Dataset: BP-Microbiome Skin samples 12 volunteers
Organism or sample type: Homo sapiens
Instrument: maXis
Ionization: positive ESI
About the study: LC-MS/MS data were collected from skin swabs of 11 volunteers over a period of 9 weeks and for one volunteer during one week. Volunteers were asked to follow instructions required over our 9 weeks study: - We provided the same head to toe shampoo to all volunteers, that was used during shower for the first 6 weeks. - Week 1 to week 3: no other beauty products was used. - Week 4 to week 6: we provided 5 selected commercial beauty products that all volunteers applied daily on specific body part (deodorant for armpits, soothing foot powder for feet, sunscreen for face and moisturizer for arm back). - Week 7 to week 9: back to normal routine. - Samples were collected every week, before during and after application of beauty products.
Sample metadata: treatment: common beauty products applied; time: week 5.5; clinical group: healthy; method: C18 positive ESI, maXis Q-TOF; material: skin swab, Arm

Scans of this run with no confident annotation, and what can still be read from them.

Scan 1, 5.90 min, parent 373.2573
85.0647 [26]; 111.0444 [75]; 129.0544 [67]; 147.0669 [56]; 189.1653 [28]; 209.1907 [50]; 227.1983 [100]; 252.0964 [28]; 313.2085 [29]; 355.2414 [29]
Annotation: Best ion formula, uncertain: C20H37O6+.

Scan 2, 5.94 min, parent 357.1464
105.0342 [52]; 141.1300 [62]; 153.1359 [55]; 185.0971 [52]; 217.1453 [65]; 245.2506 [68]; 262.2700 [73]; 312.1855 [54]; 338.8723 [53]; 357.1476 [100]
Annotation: No confident match or formula.

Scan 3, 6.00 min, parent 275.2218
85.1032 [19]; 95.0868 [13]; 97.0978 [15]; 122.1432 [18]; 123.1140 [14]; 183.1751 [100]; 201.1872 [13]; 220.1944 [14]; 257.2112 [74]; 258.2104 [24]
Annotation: Likely the lipid MG 12:0 (C15H30O4, [M+H]+). A better scan would help confirm this.
Assigned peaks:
- 257.2112: C15H29O3+ (H2O lost)
- 183.1751: C12H23O+ (C3H8O3 lost)
- 95.0868: C7H11+ (C8H20O4 lost)
